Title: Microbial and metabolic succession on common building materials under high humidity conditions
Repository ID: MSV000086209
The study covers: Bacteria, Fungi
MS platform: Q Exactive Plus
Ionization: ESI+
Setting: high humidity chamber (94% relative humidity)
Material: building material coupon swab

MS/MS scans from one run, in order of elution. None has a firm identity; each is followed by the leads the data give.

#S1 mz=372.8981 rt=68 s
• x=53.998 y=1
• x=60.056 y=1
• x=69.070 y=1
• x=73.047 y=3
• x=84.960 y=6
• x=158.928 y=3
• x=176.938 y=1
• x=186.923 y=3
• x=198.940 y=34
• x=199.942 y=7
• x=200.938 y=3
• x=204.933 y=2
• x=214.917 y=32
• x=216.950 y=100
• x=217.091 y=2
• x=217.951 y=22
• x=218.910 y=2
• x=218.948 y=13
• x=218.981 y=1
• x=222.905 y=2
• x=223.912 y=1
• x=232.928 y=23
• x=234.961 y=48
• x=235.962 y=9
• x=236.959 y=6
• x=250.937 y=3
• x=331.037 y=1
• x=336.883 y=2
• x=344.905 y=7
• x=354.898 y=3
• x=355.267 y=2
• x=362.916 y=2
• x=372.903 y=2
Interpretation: Likely inorganic or metal-containing ion. Confidence 0.80.

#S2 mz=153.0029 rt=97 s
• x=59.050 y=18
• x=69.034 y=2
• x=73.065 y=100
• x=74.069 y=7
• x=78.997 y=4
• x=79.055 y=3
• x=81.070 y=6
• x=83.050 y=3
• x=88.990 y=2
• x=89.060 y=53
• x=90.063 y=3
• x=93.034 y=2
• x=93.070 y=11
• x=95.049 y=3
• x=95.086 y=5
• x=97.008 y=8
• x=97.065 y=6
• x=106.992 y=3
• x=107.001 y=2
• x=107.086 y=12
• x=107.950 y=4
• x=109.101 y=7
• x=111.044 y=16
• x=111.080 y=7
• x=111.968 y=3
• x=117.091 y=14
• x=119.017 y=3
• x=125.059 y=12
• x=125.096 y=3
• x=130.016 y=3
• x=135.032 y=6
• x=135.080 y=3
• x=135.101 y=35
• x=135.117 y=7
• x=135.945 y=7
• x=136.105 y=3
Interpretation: Unassigned.

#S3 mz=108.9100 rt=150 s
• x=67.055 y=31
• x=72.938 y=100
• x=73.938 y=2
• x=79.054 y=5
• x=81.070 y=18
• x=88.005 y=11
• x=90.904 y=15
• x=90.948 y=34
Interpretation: No confident match or formula.

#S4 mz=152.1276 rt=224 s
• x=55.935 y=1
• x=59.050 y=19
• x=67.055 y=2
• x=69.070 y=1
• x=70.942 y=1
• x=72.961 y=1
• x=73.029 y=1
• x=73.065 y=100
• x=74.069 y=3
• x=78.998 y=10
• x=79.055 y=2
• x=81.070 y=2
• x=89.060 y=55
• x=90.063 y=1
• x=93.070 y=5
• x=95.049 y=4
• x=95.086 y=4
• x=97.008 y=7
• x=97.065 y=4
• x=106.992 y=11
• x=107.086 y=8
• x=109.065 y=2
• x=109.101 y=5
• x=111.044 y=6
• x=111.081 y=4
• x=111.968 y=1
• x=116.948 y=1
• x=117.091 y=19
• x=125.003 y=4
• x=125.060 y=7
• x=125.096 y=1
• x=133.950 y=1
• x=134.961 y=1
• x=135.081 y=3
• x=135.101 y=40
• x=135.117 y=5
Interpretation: Tentatively 2-(2-Ethoxyethoxy)ethanol, CCOCCOCCO or a related isomer (C6H14O3, [M+NH4]+). Class: Organooxygen compounds. Confidence 0.51.
Candidates for C6H14O3 [M+NH4]+, with the chance of each: 2-(2-Ethoxyethoxy)ethanol, CCOCCOCCO 0.39; not listed 0.61
Fragment ions: 135.101 C6H15O3+ (NH3 lost); 117.091 C6H13O2+ (H2O + NH3 lost); 89.060 C4H9O2+ (C2H9NO lost); 73.065 C4H9O+ (C2H9NO2 lost); 59.050 C3H7O+ (C3H11NO2 lost)

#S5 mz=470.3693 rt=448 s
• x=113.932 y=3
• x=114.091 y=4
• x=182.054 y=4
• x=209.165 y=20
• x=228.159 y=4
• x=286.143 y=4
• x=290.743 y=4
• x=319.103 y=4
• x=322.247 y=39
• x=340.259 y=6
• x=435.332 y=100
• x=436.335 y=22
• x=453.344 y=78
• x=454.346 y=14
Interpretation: [M+NH4]+ of C24H44N4O4; best candidate, uncertain: O=C1CCCCCNC(=O)CCCCCNC(=O)CCCCCNC(=O)CCCCCN1. Confidence 0.60.
Candidates for C24H44N4O4 [M+NH4]+, with the chance of each: O=C1CCCCCNC(=O)CCCCCNC(=O)CCCCCNC(=O)CCCCCN1 0.60; not listed 0.40
Fragment ions: 453.344 C24H45N4O4+ (NH3 lost); 435.332 C24H43N4O3+ (H2O + NH3 lost); 340.259 C18H34N3O3+; 209.165 C12H21N2O+

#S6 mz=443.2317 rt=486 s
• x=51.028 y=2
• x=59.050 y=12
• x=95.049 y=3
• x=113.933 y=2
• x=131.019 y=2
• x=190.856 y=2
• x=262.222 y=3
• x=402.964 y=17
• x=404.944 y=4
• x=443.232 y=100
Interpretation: Tentative composition C28H31N2O3+. This scan alone may not settle the call.

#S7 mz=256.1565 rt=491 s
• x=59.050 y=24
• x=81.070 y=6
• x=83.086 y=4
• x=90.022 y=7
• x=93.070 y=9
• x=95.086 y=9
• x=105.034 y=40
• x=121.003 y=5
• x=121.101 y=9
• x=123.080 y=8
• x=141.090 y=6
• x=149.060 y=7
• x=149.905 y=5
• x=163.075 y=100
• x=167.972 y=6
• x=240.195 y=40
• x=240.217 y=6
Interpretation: Fragments with one fitting formula: 121.101 C9H13+, 95.086 C7H11+, 93.070 C7H9+, 81.070 C6H9+, 59.050 C3H7O+.

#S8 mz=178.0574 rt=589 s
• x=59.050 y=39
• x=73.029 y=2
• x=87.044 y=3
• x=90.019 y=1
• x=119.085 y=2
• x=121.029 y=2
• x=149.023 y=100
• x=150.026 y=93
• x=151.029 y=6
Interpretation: Neutral losses: C2H4 to 150.026.

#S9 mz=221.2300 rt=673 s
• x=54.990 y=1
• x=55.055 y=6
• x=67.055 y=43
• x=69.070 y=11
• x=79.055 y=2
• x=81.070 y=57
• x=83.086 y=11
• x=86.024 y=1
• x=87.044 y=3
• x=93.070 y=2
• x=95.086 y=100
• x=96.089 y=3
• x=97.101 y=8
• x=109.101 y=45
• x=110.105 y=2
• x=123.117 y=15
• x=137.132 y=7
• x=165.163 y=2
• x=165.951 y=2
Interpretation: No confident match or formula.

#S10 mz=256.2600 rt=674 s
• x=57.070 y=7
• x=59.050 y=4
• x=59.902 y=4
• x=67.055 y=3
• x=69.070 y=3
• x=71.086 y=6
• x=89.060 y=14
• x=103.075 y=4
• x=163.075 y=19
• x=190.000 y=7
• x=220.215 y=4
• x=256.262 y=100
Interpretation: Unknown.

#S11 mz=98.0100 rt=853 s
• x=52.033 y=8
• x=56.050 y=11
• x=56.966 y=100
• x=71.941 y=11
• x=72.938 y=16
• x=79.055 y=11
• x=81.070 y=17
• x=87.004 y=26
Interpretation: Likely inorganic or metal-containing ion. Confidence 0.80.

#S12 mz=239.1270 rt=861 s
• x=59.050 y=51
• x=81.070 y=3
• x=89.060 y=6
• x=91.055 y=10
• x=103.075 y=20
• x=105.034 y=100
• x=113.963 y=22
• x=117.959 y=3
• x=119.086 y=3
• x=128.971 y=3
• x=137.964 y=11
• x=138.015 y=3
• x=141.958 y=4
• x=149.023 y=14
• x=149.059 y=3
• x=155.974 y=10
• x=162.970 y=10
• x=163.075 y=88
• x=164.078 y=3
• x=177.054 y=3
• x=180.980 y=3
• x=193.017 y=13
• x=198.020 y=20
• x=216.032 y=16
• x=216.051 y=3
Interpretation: Tentative composition C13H19O4+. The call may need more than this one scan. Confidence 0.55.
Candidates for C13H18O4 [M+H]+, with the chance of each: 2-[2-(2-methoxyethoxy)ethoxy]-1-phenylethanone, COCCOCCOCC(=O)c1ccccc1 0.07; 1-(2-hydroxypropoxy)propan-2-yl benzoate, CC(O)COCC(C)OC(=O)c1ccccc1 0.05; not listed 0.88
Fragment ions: 163.075 C10H11O2+ (C3H8O2 lost); 105.034 C7H5O+; 103.075 C5H11O2+; 91.055 C7H7+; 89.060 C4H9O2+; 59.050 C3H7O+

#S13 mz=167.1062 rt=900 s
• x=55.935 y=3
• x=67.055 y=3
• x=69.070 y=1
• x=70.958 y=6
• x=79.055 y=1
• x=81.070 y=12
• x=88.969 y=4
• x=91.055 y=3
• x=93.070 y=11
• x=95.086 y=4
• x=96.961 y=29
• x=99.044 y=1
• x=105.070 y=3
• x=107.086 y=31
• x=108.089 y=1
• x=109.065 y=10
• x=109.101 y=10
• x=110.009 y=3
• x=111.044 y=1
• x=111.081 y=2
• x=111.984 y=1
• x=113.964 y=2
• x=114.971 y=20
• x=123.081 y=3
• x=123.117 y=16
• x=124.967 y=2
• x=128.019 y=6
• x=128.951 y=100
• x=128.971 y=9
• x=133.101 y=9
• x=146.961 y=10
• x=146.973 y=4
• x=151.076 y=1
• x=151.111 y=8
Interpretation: Ion C10H15O2+, likely [M+H]+ of C10H14O2; structure open. Some main peaks are unassigned, so the spectrum may be mixed.
